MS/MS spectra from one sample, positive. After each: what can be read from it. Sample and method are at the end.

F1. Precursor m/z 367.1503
m=118.0655 i=0.09 = C8H8N+
m=127.0386 i=0.05 = C6H7O3+
m=130.0629 i=0.14
m=131.0654 i=0.06
m=132.0827 i=0.08
m=142.0645 i=0.05 = C10H8N+
m=143.0694 i=0.08 = C7H11O3+
m=144.0804 i=0.26 = C10H10N+
m=146.0590 i=0.32 = C9H8NO+
m=156.0770 i=0.15
m=170.0587 i=0.12 = C11H8NO+
m=180.1172 i=0.06
m=183.0641 i=0.09 = C9H11O4+
m=184.0729 i=0.16 = C9H12O4+•
m=184.0951 i=0.05
m=188.0708 i=0.49 = C11H10NO2+
m=189.0676 i=0.07
m=199.9935 i=0.04
m=205.0982 i=0.06
m=206.0802 i=0.06 = C11H12NO3+
m=212.0728 i=0.06
m=229.0953 i=0.30 = C13H13N2O2+
m=230.0882 i=0.12 = C9H14N2O5+•
m=237.0987 i=0.05
m=258.1181 i=0.05
m=259.1130 i=0.08
m=276.1282 i=0.06
m=303.1397 i=0.12
m=307.1003 i=0.05
m=320.0022 i=0.04
m=331.1306 i=0.11
m=332.1027 i=0.16
m=349.1390 i=1.00 = C17H21N2O6+ (loss of H2O)
m=350.1409 i=0.17
m=365.1402 i=0.07
m=367.1490 i=0.35 = C17H23N2O7+ precursor
What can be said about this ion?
Likely formula C17H22N2O7 ([M+H]+, ion C17H23N2O7+). Elutes at 1.4 min.
Structure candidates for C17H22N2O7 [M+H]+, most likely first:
  1-beta-D-Glucopyranosyl-L-tryptophan, NC(Cc1cn(C2OC(CO)C(O)C(O)C2O)c2ccccc12)C(=O)O, p=0.15
  O=C(O)C(Cc1c[nH]c2ccccc12)NCC(=O)C(O)C(O)C(O)CO, p=0.05
  N-(1-Deoxy-1-fructosyl)tryptophan, O=C(O)C(Cc1c[nH]c2ccccc12)NCC1(O)OC(CO)C(O)C1O, p=0.04
  other, p=0.76

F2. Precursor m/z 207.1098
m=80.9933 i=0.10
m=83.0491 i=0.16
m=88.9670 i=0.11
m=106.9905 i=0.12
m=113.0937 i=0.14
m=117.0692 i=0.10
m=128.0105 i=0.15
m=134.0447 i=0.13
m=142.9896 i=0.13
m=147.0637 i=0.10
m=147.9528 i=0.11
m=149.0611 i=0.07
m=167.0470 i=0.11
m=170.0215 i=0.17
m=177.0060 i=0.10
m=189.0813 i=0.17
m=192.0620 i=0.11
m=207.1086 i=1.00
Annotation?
Tentative composition C9H16N2NaO2+. Another ion of the same compound would help confirm this. Elutes at 1.3 min.

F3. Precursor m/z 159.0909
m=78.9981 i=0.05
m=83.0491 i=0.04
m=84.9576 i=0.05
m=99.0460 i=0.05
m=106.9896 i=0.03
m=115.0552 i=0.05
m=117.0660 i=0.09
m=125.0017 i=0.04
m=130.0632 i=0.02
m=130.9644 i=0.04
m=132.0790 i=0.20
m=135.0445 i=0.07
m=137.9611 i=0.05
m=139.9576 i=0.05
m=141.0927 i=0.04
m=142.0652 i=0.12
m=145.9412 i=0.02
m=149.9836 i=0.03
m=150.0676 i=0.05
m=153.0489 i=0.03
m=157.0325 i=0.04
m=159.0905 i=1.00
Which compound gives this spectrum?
Ion formula C10H11N2+; adduct and structure open. This scan alone may not settle the call. Elutes at 1.4 min.

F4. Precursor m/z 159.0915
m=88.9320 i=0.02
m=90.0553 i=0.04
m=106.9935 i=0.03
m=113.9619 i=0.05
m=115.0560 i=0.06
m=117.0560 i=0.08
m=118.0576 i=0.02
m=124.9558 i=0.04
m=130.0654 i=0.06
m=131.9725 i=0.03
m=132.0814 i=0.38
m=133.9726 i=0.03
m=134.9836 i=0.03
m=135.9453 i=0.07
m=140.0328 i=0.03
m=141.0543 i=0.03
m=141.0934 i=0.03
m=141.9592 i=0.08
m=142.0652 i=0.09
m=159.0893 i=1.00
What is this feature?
Mass differences fit NH3 to 142.0652, HCN to 132.0814. Fragments with one fitting formula: 142.0652 C10H8N+. Elutes at 1.4 min.

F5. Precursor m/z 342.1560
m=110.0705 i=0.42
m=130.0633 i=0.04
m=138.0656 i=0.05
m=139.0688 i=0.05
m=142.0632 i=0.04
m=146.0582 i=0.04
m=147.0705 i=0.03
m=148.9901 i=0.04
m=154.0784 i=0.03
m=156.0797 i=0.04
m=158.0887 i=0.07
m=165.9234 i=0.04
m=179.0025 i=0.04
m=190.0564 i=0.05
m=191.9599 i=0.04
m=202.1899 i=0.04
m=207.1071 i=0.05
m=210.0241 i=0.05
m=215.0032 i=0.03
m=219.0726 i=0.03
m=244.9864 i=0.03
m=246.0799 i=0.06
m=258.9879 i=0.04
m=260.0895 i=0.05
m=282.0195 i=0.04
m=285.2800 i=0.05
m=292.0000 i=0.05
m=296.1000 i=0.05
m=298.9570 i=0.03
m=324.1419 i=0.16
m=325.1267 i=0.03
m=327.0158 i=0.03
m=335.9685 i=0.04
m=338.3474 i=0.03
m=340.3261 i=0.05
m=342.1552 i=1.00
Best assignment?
Tentative composition C17H20N5O3+. Elutes at 1.3 min.

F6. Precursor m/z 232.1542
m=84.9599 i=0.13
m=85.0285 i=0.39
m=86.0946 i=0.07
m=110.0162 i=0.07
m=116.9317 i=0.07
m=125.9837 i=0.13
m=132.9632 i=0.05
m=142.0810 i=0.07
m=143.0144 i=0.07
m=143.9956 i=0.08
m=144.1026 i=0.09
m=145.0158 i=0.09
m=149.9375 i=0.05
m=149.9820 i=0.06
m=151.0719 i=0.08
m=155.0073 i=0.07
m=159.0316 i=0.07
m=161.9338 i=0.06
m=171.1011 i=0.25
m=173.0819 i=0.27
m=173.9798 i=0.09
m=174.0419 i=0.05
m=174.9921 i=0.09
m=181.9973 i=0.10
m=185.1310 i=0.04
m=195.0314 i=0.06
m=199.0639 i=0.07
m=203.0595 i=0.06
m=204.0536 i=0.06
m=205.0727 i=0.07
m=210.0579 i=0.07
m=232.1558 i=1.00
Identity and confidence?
Fragments with one fitting formula: 171.1011 C9H15O3+, 85.0285 C4H5O2+. Elutes at 1.3 min.

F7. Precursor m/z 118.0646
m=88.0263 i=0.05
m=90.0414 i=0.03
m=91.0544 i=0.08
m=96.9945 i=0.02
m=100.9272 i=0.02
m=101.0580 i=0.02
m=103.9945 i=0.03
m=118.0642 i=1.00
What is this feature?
Ion formula C8H8N+; adduct and structure open. This scan alone may not settle the call. Elutes at 1.4 min.

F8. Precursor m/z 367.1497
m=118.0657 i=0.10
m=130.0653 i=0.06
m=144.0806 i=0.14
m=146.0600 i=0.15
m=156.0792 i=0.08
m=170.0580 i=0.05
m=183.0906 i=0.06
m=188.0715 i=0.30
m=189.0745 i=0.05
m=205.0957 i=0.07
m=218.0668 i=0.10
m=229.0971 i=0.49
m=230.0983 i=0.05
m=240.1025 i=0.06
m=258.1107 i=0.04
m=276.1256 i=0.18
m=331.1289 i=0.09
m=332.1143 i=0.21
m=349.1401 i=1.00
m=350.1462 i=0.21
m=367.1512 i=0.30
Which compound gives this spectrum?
Ion formula C17H23N2O7+; adduct and structure open. Elutes at 1.5 min.

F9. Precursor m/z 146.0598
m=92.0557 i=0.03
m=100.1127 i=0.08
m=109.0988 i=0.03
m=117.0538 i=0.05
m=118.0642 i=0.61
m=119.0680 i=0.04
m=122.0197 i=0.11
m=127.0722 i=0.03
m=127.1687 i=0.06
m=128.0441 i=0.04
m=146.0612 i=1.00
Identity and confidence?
Mass differences fit CO to 118.0642. Fragments with one fitting formula: 118.0642 C8H8N+. Formula candidates: C9H8NO+ 0.46. Elutes at 1.4 min.

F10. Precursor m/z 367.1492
m=84.0412 i=0.07
m=118.0641 i=0.09 = C8H8N+
m=130.0678 i=0.13
m=144.0765 i=0.11
m=146.0599 i=0.33 = C9H8NO+
m=147.0634 i=0.08
m=156.0757 i=0.16
m=157.0837 i=0.07
m=166.0931 i=0.08
m=169.0820 i=0.12 = C4H13N2O5+
m=172.0550 i=0.09
m=182.0619 i=0.07
m=183.0670 i=0.08
m=185.0759 i=0.07 = C4H13N2O6+
m=187.0462 i=0.09
m=188.0682 i=1.00
m=189.0751 i=0.18 = C8H13O5+
m=206.1011 i=0.10 = C8H16NO5+
m=207.1035 i=0.09
m=217.0955 i=0.12 = C12H13N2O2+
m=229.0366 i=0.07
m=229.0966 i=0.63 = C13H13N2O2+
m=230.1001 i=0.25
m=247.1051 i=0.18
m=249.0609 i=0.07
m=276.1230 i=0.08 = C15H18NO4+ (loss of C2H5NO3)
m=309.0063 i=0.07
m=331.1339 i=0.10
m=331.1669 i=0.09
m=332.1061 i=0.17
m=333.1330 i=0.10
m=337.1321 i=0.11
m=339.2278 i=0.08
m=349.1374 i=0.68 = C17H21N2O6+ (loss of H2O)
m=350.1423 i=0.18
m=367.1499 i=0.46 = C17H23N2O7+ precursor
Which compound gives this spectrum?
Tentative composition C17H23N2O7+. Elutes at 1.3 min.

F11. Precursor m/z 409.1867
m=146.0609 i=0.28
m=147.0624 i=0.05
m=188.0707 i=0.85 = C11H10NO2+
m=189.0720 i=0.22
m=205.0972 i=1.00 = C11H13N2O2+
m=206.1031 i=0.09
Identity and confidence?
Ion formula C22H25N4O4+; adduct and structure open. This scan alone may not settle the call. Elutes at 1.4 min.

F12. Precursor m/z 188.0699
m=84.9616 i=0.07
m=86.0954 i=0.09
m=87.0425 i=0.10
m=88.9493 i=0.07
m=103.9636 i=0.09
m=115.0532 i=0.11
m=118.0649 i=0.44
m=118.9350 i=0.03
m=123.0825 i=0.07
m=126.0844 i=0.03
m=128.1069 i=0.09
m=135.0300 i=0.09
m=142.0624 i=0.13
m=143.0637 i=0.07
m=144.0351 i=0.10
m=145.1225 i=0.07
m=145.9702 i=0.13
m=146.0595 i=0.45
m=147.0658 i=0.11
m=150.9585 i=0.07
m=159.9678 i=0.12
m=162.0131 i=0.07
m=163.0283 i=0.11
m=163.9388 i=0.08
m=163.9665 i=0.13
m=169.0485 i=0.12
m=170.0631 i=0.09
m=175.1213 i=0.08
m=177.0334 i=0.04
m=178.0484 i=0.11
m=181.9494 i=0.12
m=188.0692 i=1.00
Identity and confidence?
Tentative composition C11H10NO2+. Elutes at 1.3 min.

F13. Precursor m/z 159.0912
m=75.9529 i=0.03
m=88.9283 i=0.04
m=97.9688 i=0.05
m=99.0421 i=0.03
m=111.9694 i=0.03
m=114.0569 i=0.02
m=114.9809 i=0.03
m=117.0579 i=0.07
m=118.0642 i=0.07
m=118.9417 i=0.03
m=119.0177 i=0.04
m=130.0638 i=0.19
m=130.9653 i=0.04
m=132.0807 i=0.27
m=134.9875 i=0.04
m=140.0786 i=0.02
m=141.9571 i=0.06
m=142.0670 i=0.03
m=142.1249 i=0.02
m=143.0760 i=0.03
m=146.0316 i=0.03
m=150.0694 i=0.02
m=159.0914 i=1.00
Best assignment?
Likely formula C10H10N2 ([M+H]+, ion C10H11N2+). Elutes at 1.4 min.

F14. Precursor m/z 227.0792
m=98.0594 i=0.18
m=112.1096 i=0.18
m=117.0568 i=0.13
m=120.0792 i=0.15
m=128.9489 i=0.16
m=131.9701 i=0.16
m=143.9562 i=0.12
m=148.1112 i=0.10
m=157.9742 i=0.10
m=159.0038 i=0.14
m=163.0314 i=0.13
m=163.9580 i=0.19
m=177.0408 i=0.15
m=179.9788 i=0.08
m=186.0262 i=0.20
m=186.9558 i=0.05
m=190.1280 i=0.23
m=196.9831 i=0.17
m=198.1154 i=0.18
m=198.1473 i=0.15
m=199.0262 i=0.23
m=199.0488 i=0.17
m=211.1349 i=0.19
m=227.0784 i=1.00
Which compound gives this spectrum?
Tentative composition C11H12N2NaO2+. Another ion of the same compound would help confirm this. Some main peaks are unassigned, so the spectrum may be mixed. Elutes at 1.4 min.

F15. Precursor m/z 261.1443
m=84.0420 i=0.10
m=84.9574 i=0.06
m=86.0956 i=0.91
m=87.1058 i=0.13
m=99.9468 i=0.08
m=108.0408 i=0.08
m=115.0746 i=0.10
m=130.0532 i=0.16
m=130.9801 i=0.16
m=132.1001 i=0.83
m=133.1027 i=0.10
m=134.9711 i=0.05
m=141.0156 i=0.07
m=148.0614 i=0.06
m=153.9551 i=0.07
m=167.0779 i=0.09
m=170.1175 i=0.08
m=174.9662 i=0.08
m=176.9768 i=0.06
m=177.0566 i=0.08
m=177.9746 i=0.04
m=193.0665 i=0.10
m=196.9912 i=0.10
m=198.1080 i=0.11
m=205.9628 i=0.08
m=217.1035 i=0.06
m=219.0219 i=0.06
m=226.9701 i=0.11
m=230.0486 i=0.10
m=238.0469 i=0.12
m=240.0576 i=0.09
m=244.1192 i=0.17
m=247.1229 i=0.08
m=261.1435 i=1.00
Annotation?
Tentatively gamma-Glutamylleucine, CC(C)CC(NC(=O)CCC(N)C(=O)O)C(=O)O or a related isomer (C11H20N2O5, [M+H]+). Elutes at 1.5 min.

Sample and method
Species: Homo sapiens
MS platform: maXis 4G
Preparation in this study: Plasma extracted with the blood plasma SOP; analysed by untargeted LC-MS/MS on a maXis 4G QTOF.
Material: blood plasma
Clinical group: liver cirrhosis
Dataset: Nobel twin study blood plasma
MassIVE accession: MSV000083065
